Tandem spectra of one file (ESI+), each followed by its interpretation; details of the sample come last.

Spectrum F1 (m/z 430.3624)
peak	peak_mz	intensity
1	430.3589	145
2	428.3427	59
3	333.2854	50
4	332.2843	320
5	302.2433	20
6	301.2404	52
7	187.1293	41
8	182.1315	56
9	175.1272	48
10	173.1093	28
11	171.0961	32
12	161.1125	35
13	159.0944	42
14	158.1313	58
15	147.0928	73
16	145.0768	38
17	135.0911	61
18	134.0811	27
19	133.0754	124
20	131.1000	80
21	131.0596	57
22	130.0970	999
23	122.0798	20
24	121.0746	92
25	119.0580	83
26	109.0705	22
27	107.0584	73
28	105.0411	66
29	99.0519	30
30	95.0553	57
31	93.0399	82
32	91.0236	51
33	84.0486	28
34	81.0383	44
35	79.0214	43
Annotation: By mass alone: 135.0911 C8H11N2+, 133.0754 C8H9N2+, 130.0970 C5H12N3O+. No confident formula. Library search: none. It comes off at 5.0 min.

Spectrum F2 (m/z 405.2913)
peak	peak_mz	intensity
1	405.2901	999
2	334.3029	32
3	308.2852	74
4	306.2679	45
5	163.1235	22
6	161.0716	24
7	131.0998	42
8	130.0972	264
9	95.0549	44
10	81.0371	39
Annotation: By mass alone: 163.1235 C10H15N2+, 130.0972 C5H12N3O+. No confident formula. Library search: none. It comes off at 5.0 min.

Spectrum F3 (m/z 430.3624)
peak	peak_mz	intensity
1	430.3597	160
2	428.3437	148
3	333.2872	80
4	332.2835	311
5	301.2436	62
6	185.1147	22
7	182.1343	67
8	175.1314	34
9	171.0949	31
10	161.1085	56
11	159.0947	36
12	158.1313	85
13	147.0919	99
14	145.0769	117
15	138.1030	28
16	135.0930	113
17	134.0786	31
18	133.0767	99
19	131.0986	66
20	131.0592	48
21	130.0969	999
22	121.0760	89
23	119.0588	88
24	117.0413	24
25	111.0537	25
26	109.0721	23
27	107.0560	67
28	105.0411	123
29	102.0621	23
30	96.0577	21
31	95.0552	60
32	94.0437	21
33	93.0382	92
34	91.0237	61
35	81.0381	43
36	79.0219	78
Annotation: By mass alone: 147.0919 C9H11N2+, 130.0969 C5H12N3O+, 121.0760 C7H9N2+. No confident formula. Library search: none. It comes off at 5.1 min.

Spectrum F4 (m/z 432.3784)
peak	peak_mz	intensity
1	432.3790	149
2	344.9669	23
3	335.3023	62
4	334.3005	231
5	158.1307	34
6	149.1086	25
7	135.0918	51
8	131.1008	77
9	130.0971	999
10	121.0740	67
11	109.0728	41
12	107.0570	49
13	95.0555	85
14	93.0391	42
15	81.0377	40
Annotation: By mass alone: 135.0918 C8H11N2+, 130.0971 C5H12N3O+. No confident formula. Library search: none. It comes off at 5.3 min.

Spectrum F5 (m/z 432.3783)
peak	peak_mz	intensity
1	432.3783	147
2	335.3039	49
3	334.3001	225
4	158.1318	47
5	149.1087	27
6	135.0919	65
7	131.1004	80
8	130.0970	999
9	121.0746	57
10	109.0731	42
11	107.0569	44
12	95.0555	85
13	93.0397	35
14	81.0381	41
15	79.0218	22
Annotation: By mass alone: 135.0919 C8H11N2+, 130.0970 C5H12N3O+. No confident formula. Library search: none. It comes off at 5.3 min.

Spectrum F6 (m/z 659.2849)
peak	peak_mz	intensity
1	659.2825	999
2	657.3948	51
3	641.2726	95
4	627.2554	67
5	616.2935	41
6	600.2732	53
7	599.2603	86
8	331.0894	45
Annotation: Best ion formula, uncertain: C36H44NaO10+. A better scan would help confirm this. It comes off at 5.5 min.
Peak formulas, by exact mass: 659.2825 C36H44NaO10+ precursor | 641.2726 C36H42NaO9+ loss of H2O | 627.2554 C35H40NaO9+ loss of CH4O | 600.2732 C36H40O8+• | 599.2603 C34H40NaO8+ loss of C2H4O2

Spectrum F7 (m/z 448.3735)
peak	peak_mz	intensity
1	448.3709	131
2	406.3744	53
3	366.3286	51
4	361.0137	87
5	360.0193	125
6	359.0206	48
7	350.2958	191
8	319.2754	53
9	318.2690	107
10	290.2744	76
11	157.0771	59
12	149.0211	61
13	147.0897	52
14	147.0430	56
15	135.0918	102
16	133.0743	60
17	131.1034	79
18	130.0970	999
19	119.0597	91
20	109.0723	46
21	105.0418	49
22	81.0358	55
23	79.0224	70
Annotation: By mass alone: 135.0918 C8H11N2+, 130.0970 C5H12N3O+. No confident formula. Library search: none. It comes off at 5.6 min.

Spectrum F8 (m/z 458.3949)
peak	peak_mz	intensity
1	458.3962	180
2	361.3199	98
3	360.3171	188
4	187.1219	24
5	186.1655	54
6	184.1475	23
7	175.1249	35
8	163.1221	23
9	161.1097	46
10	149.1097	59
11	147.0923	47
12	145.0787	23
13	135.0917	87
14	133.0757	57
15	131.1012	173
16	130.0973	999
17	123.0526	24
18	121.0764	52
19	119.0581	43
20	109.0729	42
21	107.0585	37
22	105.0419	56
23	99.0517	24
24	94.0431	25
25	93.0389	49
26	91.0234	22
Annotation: By mass alone: 135.0917 C8H11N2+, 133.0757 C8H9N2+, 130.0973 C5H12N3O+, 121.0764 C7H9N2+. No confident formula. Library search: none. It comes off at 5.6 min.

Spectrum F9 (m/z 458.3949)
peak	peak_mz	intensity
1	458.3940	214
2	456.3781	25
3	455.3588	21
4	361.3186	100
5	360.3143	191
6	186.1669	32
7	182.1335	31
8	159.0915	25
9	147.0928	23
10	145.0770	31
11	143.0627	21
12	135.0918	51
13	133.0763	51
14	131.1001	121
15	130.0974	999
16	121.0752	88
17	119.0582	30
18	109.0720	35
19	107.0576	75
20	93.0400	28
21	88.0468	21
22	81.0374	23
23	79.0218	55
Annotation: By mass alone: 135.0918 C8H11N2+, 133.0763 C8H9N2+, 130.0974 C5H12N3O+. No confident formula. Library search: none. It comes off at 5.7 min.

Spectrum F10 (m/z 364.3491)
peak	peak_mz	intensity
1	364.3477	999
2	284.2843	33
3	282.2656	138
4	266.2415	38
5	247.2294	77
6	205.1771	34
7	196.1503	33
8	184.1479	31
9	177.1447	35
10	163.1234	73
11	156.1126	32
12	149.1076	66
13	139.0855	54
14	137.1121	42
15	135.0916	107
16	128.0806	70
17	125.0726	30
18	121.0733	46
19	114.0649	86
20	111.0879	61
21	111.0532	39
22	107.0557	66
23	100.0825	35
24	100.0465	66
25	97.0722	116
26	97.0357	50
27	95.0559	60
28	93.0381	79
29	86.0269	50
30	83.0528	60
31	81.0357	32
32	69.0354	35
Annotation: By mass alone: 163.1234 C10H15N2+, 156.1126 C7H14N3O+, 149.1076 C9H13N2+, 135.0916 C8H11N2+. No confident formula. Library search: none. It comes off at 5.7 min.

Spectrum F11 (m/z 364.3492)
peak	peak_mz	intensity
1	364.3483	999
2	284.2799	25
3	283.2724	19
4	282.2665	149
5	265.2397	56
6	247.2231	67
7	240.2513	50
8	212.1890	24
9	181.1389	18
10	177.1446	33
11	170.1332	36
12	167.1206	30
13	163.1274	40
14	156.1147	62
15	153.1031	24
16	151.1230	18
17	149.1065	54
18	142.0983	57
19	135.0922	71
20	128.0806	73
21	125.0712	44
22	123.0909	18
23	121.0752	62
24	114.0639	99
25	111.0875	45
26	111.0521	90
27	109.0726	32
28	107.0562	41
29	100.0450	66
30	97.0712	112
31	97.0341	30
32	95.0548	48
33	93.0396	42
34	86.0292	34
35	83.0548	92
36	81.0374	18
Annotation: By mass alone: 151.1230 C9H15N2+, 135.0922 C8H11N2+, 125.0712 C6H9N2O+. No confident formula. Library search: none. It comes off at 5.7 min.

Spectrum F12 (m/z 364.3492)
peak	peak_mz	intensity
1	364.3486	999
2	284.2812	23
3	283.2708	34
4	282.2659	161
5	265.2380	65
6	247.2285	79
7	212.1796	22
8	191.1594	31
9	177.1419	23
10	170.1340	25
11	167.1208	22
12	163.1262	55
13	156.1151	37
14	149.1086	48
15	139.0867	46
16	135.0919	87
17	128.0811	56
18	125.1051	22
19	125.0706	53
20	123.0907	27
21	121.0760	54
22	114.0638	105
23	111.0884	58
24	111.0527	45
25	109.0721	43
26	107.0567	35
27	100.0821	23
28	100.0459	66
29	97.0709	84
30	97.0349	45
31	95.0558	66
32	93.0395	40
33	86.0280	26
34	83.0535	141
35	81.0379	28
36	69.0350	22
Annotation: By mass alone: 139.0867 C7H11N2O+, 135.0919 C8H11N2+, 125.0706 C6H9N2O+, 121.0760 C7H9N2+. No confident formula. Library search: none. It comes off at 5.8 min.

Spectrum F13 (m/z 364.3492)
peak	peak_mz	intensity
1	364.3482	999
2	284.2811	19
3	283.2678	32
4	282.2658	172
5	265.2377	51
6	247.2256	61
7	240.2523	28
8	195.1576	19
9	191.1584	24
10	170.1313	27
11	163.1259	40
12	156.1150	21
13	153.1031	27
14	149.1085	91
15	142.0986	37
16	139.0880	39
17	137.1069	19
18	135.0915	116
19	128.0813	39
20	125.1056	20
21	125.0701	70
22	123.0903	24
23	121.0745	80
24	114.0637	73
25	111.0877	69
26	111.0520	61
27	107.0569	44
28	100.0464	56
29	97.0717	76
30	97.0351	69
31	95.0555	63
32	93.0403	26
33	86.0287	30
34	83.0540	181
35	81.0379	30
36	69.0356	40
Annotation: By mass alone: 137.1069 C8H13N2+, 135.0915 C8H11N2+, 128.0813 C5H10N3O+. No confident formula. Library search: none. It comes off at 5.8 min.

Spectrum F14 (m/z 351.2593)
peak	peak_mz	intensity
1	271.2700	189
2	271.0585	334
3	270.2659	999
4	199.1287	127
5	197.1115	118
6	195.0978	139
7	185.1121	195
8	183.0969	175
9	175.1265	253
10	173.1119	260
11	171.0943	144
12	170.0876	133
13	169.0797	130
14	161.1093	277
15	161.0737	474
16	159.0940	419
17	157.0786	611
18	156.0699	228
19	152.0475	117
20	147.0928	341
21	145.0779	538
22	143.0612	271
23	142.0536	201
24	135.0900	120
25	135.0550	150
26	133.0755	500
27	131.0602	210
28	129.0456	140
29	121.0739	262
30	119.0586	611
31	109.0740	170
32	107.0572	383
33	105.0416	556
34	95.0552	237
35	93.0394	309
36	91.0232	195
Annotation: By mass alone: 133.0755 C8H9N2+, 131.0602 C8H7N2+. No confident formula. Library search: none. It comes off at 5.9 min.

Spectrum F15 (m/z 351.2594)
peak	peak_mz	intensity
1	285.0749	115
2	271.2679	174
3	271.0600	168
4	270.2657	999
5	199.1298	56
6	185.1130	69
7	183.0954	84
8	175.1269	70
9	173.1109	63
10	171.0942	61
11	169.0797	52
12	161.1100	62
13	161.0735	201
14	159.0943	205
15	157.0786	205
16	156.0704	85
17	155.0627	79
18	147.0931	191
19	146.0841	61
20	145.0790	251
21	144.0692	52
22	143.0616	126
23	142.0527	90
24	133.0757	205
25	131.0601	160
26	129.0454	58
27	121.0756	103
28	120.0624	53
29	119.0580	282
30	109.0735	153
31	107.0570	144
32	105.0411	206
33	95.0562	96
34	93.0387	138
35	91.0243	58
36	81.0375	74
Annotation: By mass alone: 133.0757 C8H9N2+, 131.0601 C8H7N2+, 121.0756 C7H9N2+. No confident formula. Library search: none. It comes off at 5.9 min.

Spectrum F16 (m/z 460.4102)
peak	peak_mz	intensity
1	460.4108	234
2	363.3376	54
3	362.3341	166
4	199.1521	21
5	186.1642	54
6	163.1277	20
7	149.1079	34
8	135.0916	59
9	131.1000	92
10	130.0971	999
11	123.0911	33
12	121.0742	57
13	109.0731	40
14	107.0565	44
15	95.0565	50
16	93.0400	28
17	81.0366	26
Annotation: By mass alone: 135.0916 C8H11N2+, 130.0971 C5H12N3O+. No confident formula. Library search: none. It comes off at 5.9 min.

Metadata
Species named by the depositors: Moorena bouillonii
Acquired on: impact HD
Setting: Red Sea
Material: cyanobacterial biomass
Extract: dichloromethane-methanol (2:1)
Latitude and longitude as deposited: 27.35 N, 33.91 E
Dataset: Moorena bouillonii extracts
Tags: Cyanobacterium, Moorena bouillonii
MassIVE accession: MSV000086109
